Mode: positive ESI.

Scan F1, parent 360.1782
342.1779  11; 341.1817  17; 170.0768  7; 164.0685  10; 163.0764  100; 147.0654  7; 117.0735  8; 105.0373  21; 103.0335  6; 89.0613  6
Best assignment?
Tentatively Di(propylene glycol) dibenzoate, CC(COCC(C)OC(=O)c1ccccc1)OC(=O)c1ccccc1 (C20H22O5, [M+NH4]+). Likely class: Benzene and substituted derivatives. A better scan would help confirm this. Confidence 0.56. Retention time: 2.3 min.
Fragment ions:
  147.0654 C6H11O4+
  163.0764 C10H11O2+
Chance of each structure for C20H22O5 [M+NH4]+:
  Di(propylene glycol) dibenzoate, CC(COCC(C)OC(=O)c1ccccc1)OC(=O)c1ccccc1, p=56%
  2-(2-benzoyloxypropoxy)propyl benzoate, CC(COC(=O)c1ccccc1)OCC(C)OC(=O)c1ccccc1, p=10%
  2-(1-benzoyloxypropan-2-yloxy)propyl benzoate, CC(COC(=O)c1ccccc1)OC(C)COC(=O)c1ccccc1, p=5%
  3-(3-benzoyloxypropoxy)propyl benzoate, O=C(OCCCOCCCOC(=O)c1ccccc1)c1ccccc1, p=4%
  other, p=25%

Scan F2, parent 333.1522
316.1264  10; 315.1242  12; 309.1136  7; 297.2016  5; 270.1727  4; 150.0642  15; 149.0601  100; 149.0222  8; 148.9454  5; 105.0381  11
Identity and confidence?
Best ion formula, uncertain: C18H22NO5+. What was isolated is the M+1 isotope of that ion. Confidence 0.80. Retention time: 2.3 min.

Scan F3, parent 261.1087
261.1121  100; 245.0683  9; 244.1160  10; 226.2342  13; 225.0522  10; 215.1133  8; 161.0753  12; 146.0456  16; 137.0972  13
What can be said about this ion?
Best ion formula, uncertain: C13H18NaO4+. Another ion of the same compound would help confirm this. Retention time: 2.3 min.

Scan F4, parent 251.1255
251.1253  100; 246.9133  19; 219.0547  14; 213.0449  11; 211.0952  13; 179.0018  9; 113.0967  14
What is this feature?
Best ion formula, uncertain: C12H20NaO4+. Another ion of the same compound would help confirm this. Retention time: 2.4 min.

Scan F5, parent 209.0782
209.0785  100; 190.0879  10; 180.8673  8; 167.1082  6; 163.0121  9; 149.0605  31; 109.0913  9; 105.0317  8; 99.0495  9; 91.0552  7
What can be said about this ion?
Best ion formula, uncertain: C11H13O4+. A better scan would help confirm this. Retention time: 2.4 min.

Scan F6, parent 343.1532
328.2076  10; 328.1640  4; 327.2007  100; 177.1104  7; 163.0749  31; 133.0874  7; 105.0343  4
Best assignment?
Ion formula C20H23O5+; adduct and structure open. Much of the strong signal is not assigned to this ion. Retention time: 2.3 min.

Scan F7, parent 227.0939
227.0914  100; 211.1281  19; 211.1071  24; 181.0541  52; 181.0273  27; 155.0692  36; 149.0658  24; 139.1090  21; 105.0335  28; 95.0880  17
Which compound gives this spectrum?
Mass differences fit C2H6O to 181.0541. Retention time: 2.4 min.

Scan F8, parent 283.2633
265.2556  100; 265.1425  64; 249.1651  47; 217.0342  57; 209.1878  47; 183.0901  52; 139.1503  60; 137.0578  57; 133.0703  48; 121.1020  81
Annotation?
Best ion formula, uncertain: C18H35O2+. A better scan would help confirm this. Much of the strong signal is not assigned to this ion. Retention time: 2.4 min.

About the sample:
Source given for the study: environmental samples
Mass spectrometer: maXis
Treatment: cadaver decomposition
Material: soil swab near human cadaver
Method: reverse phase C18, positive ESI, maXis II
Setting: temperate forest facility
Study: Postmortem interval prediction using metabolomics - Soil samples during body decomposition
